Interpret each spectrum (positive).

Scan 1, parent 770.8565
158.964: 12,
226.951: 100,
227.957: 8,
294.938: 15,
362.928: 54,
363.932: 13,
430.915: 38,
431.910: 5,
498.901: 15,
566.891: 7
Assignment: Probably not a sample metabolite as such: salt cluster ion, C11H7O18F6Na10+. (p = 0.90). RT = 12.2 min

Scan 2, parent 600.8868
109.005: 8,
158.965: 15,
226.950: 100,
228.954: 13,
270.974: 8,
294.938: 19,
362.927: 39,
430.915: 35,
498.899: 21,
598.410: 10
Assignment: Likely inorganic or metal-containing ion. (p = 0.80). RT = 12.3 min

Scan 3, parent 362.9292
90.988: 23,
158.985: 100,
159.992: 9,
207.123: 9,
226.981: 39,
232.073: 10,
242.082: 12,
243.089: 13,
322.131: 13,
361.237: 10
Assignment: Likely inorganic or metal-containing ion. A better scan would help confirm this. (p = 0.77). RT = 12.6 min

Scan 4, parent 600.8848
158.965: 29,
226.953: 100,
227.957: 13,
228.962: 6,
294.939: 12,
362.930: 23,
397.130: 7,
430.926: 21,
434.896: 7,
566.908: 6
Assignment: Likely inorganic or metal-containing ion. A better scan would help confirm this. (p = 0.78). RT = 12.8 min

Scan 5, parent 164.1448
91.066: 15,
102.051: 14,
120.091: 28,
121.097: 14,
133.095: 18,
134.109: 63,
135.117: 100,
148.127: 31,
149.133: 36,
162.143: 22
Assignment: Ion formula probably C11H18N+. A better scan would help confirm this. RT = 12.9 min

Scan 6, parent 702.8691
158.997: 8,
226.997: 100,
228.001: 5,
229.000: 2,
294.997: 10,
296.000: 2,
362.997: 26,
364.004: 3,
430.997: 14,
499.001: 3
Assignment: Probably not a sample metabolite as such: salt cluster ion, C10H6O16F6Na9+. A better scan would help confirm this. (p = 0.89). RT = 13.0 min

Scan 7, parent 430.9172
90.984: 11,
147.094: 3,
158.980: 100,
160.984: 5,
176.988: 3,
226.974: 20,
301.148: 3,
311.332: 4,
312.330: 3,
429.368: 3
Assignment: Likely inorganic or metal-containing ion. (p = 0.80). RT = 13.0 min

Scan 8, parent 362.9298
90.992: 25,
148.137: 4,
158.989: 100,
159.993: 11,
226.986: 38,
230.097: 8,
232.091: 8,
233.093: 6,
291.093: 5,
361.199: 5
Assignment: Likely inorganic or metal-containing ion. A better scan would help confirm this. (p = 0.68). RT = 13.1 min

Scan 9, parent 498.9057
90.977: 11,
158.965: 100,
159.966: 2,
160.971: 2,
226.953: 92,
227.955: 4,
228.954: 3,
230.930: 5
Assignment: Likely inorganic or metal-containing ion. (p = 0.80). RT = 13.2 min

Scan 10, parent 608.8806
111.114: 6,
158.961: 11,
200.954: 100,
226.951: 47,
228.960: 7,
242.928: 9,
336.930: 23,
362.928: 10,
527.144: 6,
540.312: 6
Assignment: Likely inorganic or metal-containing ion. A better scan would help confirm this. (p = 0.77). RT = 13.2 min

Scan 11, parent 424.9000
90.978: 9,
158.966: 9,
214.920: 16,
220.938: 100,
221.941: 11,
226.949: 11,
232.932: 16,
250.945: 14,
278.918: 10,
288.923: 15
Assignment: Likely inorganic or metal-containing ion. A better scan would help confirm this. (p = 0.69). RT = 13.3 min

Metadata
Species named by the depositors: Scleractinia
MS platform: maXis
Preparation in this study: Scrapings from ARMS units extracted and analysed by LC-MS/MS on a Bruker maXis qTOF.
Sample metadata: method: maXis qTOF LC-MS; setting: coral reef with pH gradient, Papua New Guinea; material: ARMS unit scrapings
Dataset: Papua New Guinea pH gradient ARMS
